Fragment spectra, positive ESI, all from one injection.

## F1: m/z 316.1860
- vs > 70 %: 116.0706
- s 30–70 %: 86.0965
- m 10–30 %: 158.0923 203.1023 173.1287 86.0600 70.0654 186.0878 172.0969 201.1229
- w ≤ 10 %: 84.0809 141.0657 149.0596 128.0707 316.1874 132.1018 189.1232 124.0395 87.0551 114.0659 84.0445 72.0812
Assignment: Tentatively Ile-Ser-Pro, CCC(C)C(N)C(=O)NC(CO)C(=O)N1CCCC1C(=O)O or a related isomer (C14H25N3O5, [M+H]+). Elutes at 45 s.
Assigned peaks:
  316.1874 = C14H26N3O5+ (precursor)
  203.1023 = C8H15N2O4+
  201.1229 = C9H17N2O3+
  189.1232 = C8H17N2O3+
  186.0878 = C7H12N3O3+
  173.1287 = C8H17N2O2+
  172.0969 = C8H14NO3+
  158.0923 = C6H12N3O2+
  149.0596 = C9H9O2+
  141.0657 = C6H9N2O2+
  132.1018 = C6H14NO2+
  128.0707 = C6H10NO2+
  124.0395 = C6H6NO2+
  116.0706 = C5H10NO2+
  87.0551 = C3H7N2O+
  86.0965 = C5H12N+
  86.0600 = C4H8NO+
  84.0809 = C5H10N+
  70.0654 = C4H8N+
Possible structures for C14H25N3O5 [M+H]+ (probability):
  0.09 Ile-Ser-Pro, CCC(C)C(N)C(=O)NC(CO)C(=O)N1CCCC1C(=O)O
  0.06 Leu-Ser-Pro, CC(C)CC(N)C(=O)NC(CO)C(=O)N1CCCC1C(=O)O
  0.05 Ser-Ile-Pro, CCC(C)C(NC(=O)C(N)CO)C(=O)N1CCCC1C(=O)O
  0.80 other

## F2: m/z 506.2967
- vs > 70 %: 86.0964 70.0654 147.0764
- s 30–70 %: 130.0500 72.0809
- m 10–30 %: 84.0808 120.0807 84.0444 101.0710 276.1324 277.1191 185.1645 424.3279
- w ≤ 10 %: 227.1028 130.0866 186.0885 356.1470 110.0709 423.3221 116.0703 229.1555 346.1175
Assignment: Likely formula C25H39N5O6 ([M+H]+, ion C25H40N5O6+). Class: Polypeptides. A better scan would help confirm this. Elutes at 179 s.
Assigned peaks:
  277.1191 = C14H17N2O4+
  229.1555 = C11H21N2O3+
  227.1028 = C10H15N2O4+
  185.1645 = C10H21N2O+
  147.0764 = C5H11N2O3+
  130.0866 = C6H12NO2+
  130.0500 = C5H8NO3+
  120.0807 = C8H10N+
  116.0703 = C5H10NO2+
  110.0709 = C5H8N3+
  101.0710 = C4H9N2O+
  86.0964 = C5H12N+
  84.0808 = C5H10N+
  84.0444 = C4H6NO+
  72.0809 = C4H10N+
  70.0654 = C4H8N+
Possible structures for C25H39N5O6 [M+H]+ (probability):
  0.18 CCC(C)C(N)C(=O)NC(C(=O)NC(CCC(N)=O)C(=O)NC(Cc1ccccc1)C(=O)O)C(C)C (in silico)
  0.82 other

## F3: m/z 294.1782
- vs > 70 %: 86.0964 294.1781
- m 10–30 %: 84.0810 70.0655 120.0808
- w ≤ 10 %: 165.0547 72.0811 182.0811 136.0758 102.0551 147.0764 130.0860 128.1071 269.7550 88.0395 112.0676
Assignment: Tentatively N-[4-[3-acetamidopropyl(acetyl)amino]butyl]acetamide, CC(=O)NCCCCN(CCCNC(C)=O)C(C)=O (C13H25N3O3, [M+Na]+). Class: Carboxylic acids and derivatives. Another ion of the same compound would help confirm this. Elutes at 68 s.
Assigned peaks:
  294.1781 = C13H25N3NaO3+ (precursor)
  182.0811 = C9H12NO3+
  136.0758 = C8H10NO+
  120.0808 = C8H10N+
  86.0964 = C5H12N+
  84.0810 = C5H10N+
  72.0811 = C4H10N+
  70.0655 = C4H8N+

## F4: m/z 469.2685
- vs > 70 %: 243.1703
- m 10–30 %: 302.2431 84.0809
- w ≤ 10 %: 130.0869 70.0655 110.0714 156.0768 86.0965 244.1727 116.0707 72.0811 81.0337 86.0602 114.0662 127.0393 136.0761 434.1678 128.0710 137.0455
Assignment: Small ions: 130.0869 C6H12NO2+, 86.0965 C5H12N+, 84.0809 C5H10N+, 70.0655 C4H8N+. Possible markers: 84.0809 (lysine or pipecolate immonium). Elutes at 20 s.

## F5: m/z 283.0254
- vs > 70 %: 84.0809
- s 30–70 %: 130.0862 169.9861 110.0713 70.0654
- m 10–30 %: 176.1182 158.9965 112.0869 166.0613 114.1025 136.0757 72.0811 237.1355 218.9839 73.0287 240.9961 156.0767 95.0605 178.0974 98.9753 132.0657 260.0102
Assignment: Small ions: 73.0287 C3H5O2+, 72.0811 C4H10N+, 70.0654 C4H8N+. Possible markers: 70.0654 (proline immonium). Elutes at 15 s.

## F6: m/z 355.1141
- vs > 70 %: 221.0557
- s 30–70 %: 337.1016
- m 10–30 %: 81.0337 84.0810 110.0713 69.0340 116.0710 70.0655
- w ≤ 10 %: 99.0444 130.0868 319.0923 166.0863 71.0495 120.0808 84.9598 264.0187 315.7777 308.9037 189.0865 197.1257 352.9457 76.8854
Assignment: Likely formula C15H18N2O8 ([M+H]+, ion C15H19N2O8+). A better scan would help confirm this. Elutes at 69 s.
Assigned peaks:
  337.1016 = C15H17N2O7+ loss of H2O
  319.0923 = C15H15N2O6+ loss of 2 H2O
  221.0557 = C10H9N2O4+
  189.0865 = C7H13N2O4+
  166.0863 = C9H12NO2+
  130.0868 = C6H12NO2+
  120.0808 = C8H10N+
  116.0710 = C5H10NO2+
  99.0444 = C5H7O2+
  84.0810 = C5H10N+
  81.0337 = C5H5O+
  71.0495 = C4H7O+
  70.0655 = C4H8N+
  69.0340 = C4H5O+

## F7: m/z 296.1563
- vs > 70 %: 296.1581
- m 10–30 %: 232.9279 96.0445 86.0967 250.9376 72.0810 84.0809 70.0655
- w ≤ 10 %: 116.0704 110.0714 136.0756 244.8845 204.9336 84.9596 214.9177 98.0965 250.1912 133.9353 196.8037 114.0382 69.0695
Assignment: Ion formula probably C12H23N3NaO4+. Another ion of the same compound would help confirm this. Elutes at 120 s.
Assigned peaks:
  296.1581 = C12H23N3NaO4+ (precursor)
  136.0756 = C8H10NO+
  116.0704 = C5H10NO2+
  110.0714 = C5H8N3+
  98.0965 = C6H12N+
  96.0445 = C5H6NO+
  86.0967 = C5H12N+
  84.0809 = C5H10N+
  72.0810 = C4H10N+
  70.0655 = C4H8N+
  69.0695 = C5H9+

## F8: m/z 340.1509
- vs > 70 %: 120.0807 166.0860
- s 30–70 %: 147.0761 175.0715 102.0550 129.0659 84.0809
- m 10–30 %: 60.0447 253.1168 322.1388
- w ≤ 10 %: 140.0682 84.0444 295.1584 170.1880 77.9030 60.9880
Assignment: Tentatively Ser-Ser-Phe, NC(CO)C(=O)NC(CO)C(=O)NC(Cc1ccccc1)C(=O)O or a related isomer (C15H21N3O6, [M+H]+). Class: Polypeptides. Elutes at 51 s.
Assigned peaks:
  322.1388 = C15H20N3O5+ loss of H2O
  253.1168 = C12H17N2O4+ loss of C3H5NO2
  175.0715 = C6H11N2O4+
  166.0860 = C9H12NO2+
  147.0761 = C5H11N2O3+
  129.0659 = C5H9N2O2+
  120.0807 = C8H10N+
  102.0550 = C4H8NO2+
  84.0809 = C5H10N+
  84.0444 = C4H6NO+
  60.0447 = C2H6NO+
Possible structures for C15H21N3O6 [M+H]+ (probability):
  0.61 Ser-Ser-Phe, NC(CO)C(=O)NC(CO)C(=O)NC(Cc1ccccc1)C(=O)O
  0.39 other

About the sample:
Source: Mus musculus
Instrument: Q Exactive
Study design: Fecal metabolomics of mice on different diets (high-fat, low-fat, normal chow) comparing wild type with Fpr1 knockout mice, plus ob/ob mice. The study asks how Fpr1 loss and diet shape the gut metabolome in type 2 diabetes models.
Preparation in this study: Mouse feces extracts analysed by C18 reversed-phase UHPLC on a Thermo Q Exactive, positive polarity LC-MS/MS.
Genotype: wild type
Medium: normal chow diet
Material: feces
Dataset: SEED - Fpr1
